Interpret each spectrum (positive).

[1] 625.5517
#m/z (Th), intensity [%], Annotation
59.050, 3.5, 
70.066, 43.1, C4H8N+
115.087, 100.0, C5H11N2O+
116.071, 8.6, C5H10NO2+
347.307, 4.1, 
351.300, 4.0, 
365.317, 16.7, C22H41N2O2+
366.297, 3.8, 
383.327, 8.8, C22H43N2O3+
625.551, 11.2, C37H73N2O5+ (precursor)
Interpretation: C37H73N2O5+; most likely C37H72N2O5 as [M+H]+. No structure assigned. Class: Carboxylic acids and derivatives. Estimated probability 0.98. It comes off at 335 s.
Candidates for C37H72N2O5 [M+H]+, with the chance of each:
19% Ornithine-containing lipid, CC(C)CCCCCCCCCCCC(=O)OC(CCCCCCCCCCCC(C)C)CC(=O)NC(CCCN)C(=O)O
5% CCCCCCCCCCCCCCC(CC(=O)NC(CCCN)C(=O)O)OC(=O)CCCCCCCCCCCC(C)C (in silico)
76% something else

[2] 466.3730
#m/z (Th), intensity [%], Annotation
57.070, 36.3, C4H9+
71.086, 37.3, C5H11+
73.029, 63.8, C3H5O2+
85.101, 27.3, C6H13+
87.044, 3.1, 
89.060, 100.0, 
97.101, 3.3, 
99.117, 6.2, C7H15+
126.022, 6.6, 
133.086, 68.8, 
151.097, 3.4, 
177.113, 15.9, 
195.123, 7.5, C8H19O5+
239.149, 69.1, C10H23O6+
267.144, 3.1, 
421.354, 17.0, C23H49O6+
447.345, 3.0, 
466.374, 3.1, C24H52NO7+ (precursor)
Interpretation: C24H52NO7+; most likely C24H48O7 as [M+NH4]+. No structure assigned. A better scan would help confirm this. Estimated probability 0.76. It comes off at 349 s.
Candidates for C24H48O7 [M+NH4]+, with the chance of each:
5% CCCCCCCCCCCCCC(=O)OCCOCCOCCOCCOCCO
5% CCCCCCCCCCCCCOCCOCCOCCOCCOCCOC=O (in silico)
3% CCCCCCCCCCCCOCCOCCOCCOCCOCCOC(C)=O
87% something else

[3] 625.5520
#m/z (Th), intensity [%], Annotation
57.034, 4.6, C3H5O+
57.070, 3.8, 
59.050, 13.7, C3H7O+
70.065, 51.2, C4H8N+
71.086, 3.0, 
81.070, 4.6, C6H9+
83.086, 4.5, C6H11+
95.086, 4.0, 
115.087, 100.0, C5H11N2O+
116.071, 11.3, C5H10NO2+
242.283, 6.0, 
347.306, 4.9, 
351.300, 3.9, 
365.316, 17.4, C22H41N2O2+
366.302, 4.0, C22H40NO3+
383.327, 9.3, C22H43N2O3+
625.551, 14.0, C37H73N2O5+ (precursor)
Interpretation: C37H73N2O5+; most likely C37H72N2O5 as [M+H]+. No structure assigned. Class: Carboxylic acids and derivatives. Estimated probability 0.97. It comes off at 347 s.
Candidates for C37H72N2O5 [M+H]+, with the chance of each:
15% Ornithine-containing lipid, CC(C)CCCCCCCCCCCC(=O)OC(CCCCCCCCCCCC(C)C)CC(=O)NC(CCCN)C(=O)O
6% CCCCCCCCCCCCCCC(CC(=O)NC(CCCN)C(=O)O)OC(=O)CCCCCCCCCCCC(C)C (in silico)
3% CCCCCCCCCCCCCCC(=O)OC(CCCCCCCCCCCCCC)CC(=O)NC(CCCN)C(=O)O (in silico)
76% something else

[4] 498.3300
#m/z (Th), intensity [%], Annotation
59.050, 13.8, C3H7O+
70.065, 23.1, 
87.044, 100.0, C4H7O2+
112.087, 14.5, 
Interpretation: Best ion formula, uncertain: C23H48NO10+. A better scan would help confirm this. Estimated probability 0.56. It comes off at 354 s.

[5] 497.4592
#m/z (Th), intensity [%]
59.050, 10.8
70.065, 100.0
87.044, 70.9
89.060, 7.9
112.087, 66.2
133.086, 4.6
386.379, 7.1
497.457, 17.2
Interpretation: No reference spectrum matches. No confident formula. Small ions: 89.060 C4H9O2+, 87.044 C4H7O2+, 70.065 C4H8N+, 59.050 C3H7O+. Possible markers: 70.065 (proline immonium). It comes off at 344 s.

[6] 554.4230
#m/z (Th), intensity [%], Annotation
57.034, 23.9, C3H5O+
57.070, 31.3, C4H9+
59.050, 21.0, C3H7O+
71.086, 40.5, C5H11+
73.029, 100.0, C3H5O2+
73.065, 3.2, 
81.070, 3.9, 
85.101, 28.5, C6H13+
87.044, 10.4, C4H7O2+
89.060, 92.0, C4H9O2+
91.057, 13.4, 
95.086, 3.4, 
97.101, 4.2, C7H13+
111.117, 3.4, 
115.075, 10.1, C6H11O2+
117.091, 10.1, C6H13O2+
133.086, 65.3, C6H13O3+
157.122, 5.6, C9H17O2+
177.112, 13.9, C8H17O4+
223.063, 11.0, 
225.043, 5.1, 
283.177, 3.3, 
285.009, 6.1, 
299.061, 5.3, 
313.155, 3.2, 
327.199, 22.9, 
355.069, 6.2, 
371.100, 4.0, 
447.349, 6.3, 
471.812, 3.1, 
509.406, 3.6, 
513.138, 3.1, 
554.425, 5.8, C28H60NO9+ (precursor)
Interpretation: Best ion formula, uncertain: C28H60NO9+. A better scan would help confirm this. Estimated probability 0.67. It comes off at 352 s.
Candidates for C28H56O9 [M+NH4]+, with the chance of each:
16% CCCCCCCCCCCCCC(=O)OCCOCCOCCOCCOCCOCCOCCO
84% something else

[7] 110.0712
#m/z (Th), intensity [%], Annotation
68.050, 10.8, C4H6N+
69.045, 29.2, C3H5N2+
70.065, 6.9, C4H8N+
72.937, 1.6, 
77.999, 2.5, 
81.045, 1.5, 
82.053, 1.8, 
83.061, 4.8, C4H7N2+
87.004, 41.1, 
88.004, 2.8, 
93.045, 3.1, C5H5N2+
96.009, 5.9, 
97.010, 1.6, 
110.071, 100.0, C5H8N3+ (precursor)
Interpretation: Best ion formula, uncertain: C5H8N3+. Estimated probability 0.76. It comes off at 349 s.

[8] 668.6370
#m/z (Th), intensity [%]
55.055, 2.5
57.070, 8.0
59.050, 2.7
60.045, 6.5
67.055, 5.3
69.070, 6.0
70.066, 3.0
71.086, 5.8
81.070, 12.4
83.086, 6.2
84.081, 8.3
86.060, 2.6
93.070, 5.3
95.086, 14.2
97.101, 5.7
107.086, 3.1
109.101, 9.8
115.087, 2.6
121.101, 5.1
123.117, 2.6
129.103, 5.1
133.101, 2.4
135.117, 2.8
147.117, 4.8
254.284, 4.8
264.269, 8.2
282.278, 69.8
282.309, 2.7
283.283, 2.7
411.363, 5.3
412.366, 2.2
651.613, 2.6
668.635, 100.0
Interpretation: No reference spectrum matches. Candidate ion formulas, none certain: C45H82NO2+ (score 0.61, explains 96%). Under C45H82NO2+: fragment formulas: 411.363 C29H47O+, 282.278 C18H36NO+, 264.269 C18H34N+, 254.284 C17H36N+, 147.117 C11H15+, 135.117 C10H15+, 121.101 C9H13+, 109.101 C8H13+, 107.086 C8H11+, 97.101 C7H13+, 95.086 C7H11+, 93.070 C7H9+, 83.086 C6H11+, 81.070 C6H9+, 71.086 C5H11+, 69.070 C5H9+, 67.055 C5H7+, 57.070 C4H9+. It comes off at 344 s.

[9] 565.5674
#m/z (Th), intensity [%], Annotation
81.070, 3.2, 
264.269, 24.2, C18H34N+
265.273, 9.7, 
281.295, 27.8, C18H37N2+
282.278, 100.0, C18H36NO+
283.282, 5.7, 
299.305, 20.9, C18H39N2O+
309.326, 28.3, C20H41N2+
310.309, 99.0, C20H40NO+
311.312, 5.3, 
327.337, 20.9, C20H43N2O+
565.566, 11.3, C36H73N2O2+ (precursor)
Interpretation: [M+H]+ of C36H72N2O2; probably N-[2-(hexadecanoylamino)ethyl]octadecanamide, CCCCCCCCCCCCCCCCCC(=O)NCCNC(=O)CCCCCCCCCCCCCCC or a near isomer. Class: Fatty Acyls. Estimated probability 0.73. It comes off at 349 s.
Candidates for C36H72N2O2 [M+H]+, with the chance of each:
73% N-[2-(hexadecanoylamino)ethyl]octadecanamide, CCCCCCCCCCCCCCCCCC(=O)NCCNC(=O)CCCCCCCCCCCCCCC
27% something else

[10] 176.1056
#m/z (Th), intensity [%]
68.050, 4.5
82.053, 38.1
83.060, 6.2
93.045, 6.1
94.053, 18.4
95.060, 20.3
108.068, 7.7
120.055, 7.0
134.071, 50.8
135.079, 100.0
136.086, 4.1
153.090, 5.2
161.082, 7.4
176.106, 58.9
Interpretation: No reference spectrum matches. No confident formula. It comes off at 357 s.

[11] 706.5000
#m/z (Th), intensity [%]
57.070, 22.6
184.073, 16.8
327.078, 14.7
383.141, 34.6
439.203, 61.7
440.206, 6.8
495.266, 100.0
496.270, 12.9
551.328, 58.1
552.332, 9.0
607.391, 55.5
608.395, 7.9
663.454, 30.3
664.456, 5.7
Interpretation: Best ion formula, uncertain: C42H69NNaO6+. Another ion of the same compound would help confirm this. Much of the strong signal is not assigned to this ion. It comes off at 353 s.

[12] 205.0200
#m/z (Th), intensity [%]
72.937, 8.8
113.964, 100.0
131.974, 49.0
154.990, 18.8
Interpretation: Reads as inorganic or metal-containing ion. Estimated probability 0.80. It comes off at 338 s.

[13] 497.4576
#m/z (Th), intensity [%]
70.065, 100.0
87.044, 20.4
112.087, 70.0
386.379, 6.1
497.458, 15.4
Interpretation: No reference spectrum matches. Candidate ion formulas, none certain: C32H57N4+ (score 0.09, explains 66%). Small ions: 87.044 C4H7O2+, 70.065 C4H8N+. Possible markers: 70.065 (proline immonium). It comes off at 333 s.

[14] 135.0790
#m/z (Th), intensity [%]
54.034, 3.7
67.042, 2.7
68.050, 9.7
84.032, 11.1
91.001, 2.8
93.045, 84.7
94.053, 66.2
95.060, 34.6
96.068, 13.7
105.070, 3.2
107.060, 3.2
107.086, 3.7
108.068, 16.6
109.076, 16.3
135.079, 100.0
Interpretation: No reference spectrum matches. No confident formula. Precursor loses HCN to 108.068. Small ions: 95.060 C5H7N2+, 93.045 C5H5N2+, 68.050 C4H6N+. It comes off at 346 s.

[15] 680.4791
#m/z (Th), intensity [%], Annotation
57.070, 27.3, C4H9+
59.050, 32.6, C3H7O+
60.045, 11.8, 
67.055, 8.6, C5H7+
69.070, 9.1, C5H9+
70.065, 5.7, 
71.086, 5.6, C5H11+
81.070, 18.8, C6H9+
83.086, 5.2, C6H11+
87.044, 32.1, 
93.070, 4.1, C7H9+
95.086, 19.9, C7H11+
97.101, 9.6, C7H13+
107.086, 4.2, C8H11+
109.101, 10.9, C8H13+
117.091, 4.3, 
121.101, 4.7, C9H13+
123.117, 3.9, 
184.074, 4.0, 
264.268, 24.7, C18H34N+
265.272, 16.5, 
266.282, 4.4, 
284.294, 13.2, C18H38NO+
293.304, 4.6, 
299.258, 15.1, 
327.078, 11.0, C18H16O4P+
383.142, 26.7, C22H24O4P+
439.203, 48.8, C26H32O4P+
495.266, 100.0, C30H40O4P+
496.268, 8.8, 
508.507, 18.7, 
551.329, 49.7, C34H48O4P+
607.390, 41.7, C38H56O4P+
608.395, 4.0, 
662.683, 12.0, 
663.451, 24.6, C42H64O4P+
Interpretation: Best ion formula, uncertain: C42H67NO4P+. Estimated probability 0.58. It comes off at 348 s.

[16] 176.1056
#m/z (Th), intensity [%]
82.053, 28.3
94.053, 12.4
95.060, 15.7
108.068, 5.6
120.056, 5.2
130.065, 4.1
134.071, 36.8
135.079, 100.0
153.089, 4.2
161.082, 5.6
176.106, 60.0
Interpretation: Best ion formula, uncertain: C11H14NO+. This spectrum alone may not be enough to confirm it. It comes off at 345 s.

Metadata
Acquired on: Q Exactive
Run type: blank
Method: C18 positive ESI, Q Exactive
Dataset: Amerindians UrbanizationGradient
Repository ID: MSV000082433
